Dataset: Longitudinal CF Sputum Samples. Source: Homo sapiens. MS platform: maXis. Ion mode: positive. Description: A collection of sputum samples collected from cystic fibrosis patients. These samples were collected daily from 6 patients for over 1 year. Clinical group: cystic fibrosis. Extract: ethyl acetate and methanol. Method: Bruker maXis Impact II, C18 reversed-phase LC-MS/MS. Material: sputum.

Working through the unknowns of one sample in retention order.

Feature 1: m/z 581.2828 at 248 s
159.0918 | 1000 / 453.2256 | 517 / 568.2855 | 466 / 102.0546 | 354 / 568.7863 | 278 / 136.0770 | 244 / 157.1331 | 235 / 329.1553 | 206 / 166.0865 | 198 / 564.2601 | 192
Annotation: Fragments with one fitting formula: 166.0865 C9H12NO2+, 159.0918 C10H11N2+, 102.0546 C4H8NO2+.

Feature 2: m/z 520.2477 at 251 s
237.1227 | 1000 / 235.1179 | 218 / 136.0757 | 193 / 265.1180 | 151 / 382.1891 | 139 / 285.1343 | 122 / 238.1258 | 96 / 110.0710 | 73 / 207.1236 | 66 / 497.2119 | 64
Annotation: Fragments with one fitting formula: 136.0757 C8H10NO+, 110.0710 C5H8N3+.

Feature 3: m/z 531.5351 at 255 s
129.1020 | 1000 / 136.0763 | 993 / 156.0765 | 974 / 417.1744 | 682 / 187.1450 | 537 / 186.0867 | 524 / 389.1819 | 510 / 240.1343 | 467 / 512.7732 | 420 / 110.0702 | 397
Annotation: Fragments with one fitting formula: 156.0765 C6H10N3O2+, 129.1020 C6H13N2O+.

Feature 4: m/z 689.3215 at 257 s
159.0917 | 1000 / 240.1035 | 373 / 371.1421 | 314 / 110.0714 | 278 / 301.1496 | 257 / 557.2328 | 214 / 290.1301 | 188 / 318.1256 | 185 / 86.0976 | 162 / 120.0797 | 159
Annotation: Fragments with one fitting formula: 159.0917 C10H11N2+.

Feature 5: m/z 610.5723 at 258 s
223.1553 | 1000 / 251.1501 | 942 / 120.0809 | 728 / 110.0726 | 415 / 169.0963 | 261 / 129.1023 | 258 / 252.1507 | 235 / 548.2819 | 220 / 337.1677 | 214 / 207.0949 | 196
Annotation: Fragments with one fitting formula: 129.1023 C6H13N2O+, 120.0809 C8H10N+.

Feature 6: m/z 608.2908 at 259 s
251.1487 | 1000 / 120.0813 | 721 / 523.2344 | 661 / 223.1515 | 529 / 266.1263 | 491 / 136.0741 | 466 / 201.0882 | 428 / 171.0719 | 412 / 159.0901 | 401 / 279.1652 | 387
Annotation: Fragments with one fitting formula: 120.0813 C8H10N+.

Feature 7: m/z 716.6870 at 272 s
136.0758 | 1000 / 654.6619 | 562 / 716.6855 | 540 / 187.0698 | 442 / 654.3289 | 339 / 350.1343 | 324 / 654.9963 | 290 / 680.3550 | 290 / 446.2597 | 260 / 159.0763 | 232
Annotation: Fragments with one fitting formula: 159.0763 C6H11N2O3+, 136.0758 C8H10NO+.

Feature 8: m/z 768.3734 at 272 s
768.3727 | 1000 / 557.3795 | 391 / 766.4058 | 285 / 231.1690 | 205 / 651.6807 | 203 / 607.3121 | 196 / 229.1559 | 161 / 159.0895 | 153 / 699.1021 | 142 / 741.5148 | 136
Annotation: Unknown.

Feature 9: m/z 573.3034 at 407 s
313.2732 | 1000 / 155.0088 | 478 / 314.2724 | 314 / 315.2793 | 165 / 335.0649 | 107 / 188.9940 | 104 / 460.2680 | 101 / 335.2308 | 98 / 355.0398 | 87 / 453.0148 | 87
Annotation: A weak lead: LPI 16:0, C25H49O12P, [M+H]+.
Assigned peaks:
460.2680 C23H40O9+•
313.2732 C19H37O3+
188.9940 C6H6O5P+

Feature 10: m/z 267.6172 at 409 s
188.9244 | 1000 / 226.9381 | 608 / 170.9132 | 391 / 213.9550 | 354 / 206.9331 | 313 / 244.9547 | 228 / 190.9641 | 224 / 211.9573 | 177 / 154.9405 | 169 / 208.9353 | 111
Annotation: Likely inorganic or metal-containing ion.

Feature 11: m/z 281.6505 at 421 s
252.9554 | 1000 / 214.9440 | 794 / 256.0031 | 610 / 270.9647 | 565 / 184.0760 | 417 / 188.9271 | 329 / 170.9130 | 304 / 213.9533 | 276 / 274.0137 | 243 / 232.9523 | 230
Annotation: Likely inorganic or metal-containing ion.

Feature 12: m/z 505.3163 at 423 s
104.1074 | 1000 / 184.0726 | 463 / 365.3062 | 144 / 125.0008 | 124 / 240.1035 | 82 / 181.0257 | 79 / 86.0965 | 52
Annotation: Fragments with one fitting formula: 104.1074 C5H14NO+, 86.0965 C5H12N+.

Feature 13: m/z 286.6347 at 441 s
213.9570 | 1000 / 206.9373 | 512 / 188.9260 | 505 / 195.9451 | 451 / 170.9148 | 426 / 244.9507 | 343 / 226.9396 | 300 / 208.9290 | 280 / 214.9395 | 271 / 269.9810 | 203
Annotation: Likely inorganic or metal-containing ion.

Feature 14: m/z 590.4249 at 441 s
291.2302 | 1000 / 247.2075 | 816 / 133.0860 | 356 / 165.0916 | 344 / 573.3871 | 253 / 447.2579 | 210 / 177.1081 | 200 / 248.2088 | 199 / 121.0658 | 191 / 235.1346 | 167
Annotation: Likely CCCCCCCCCc1ccc(OCCOCCOCCOCCOCCOCCOCCOCCO)cc1 (C31H56O9, [M+NH4]+).

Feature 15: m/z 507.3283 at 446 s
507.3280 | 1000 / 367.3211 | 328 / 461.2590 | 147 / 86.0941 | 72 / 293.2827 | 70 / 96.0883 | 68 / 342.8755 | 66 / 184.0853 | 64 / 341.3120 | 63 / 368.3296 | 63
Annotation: Not annotated.
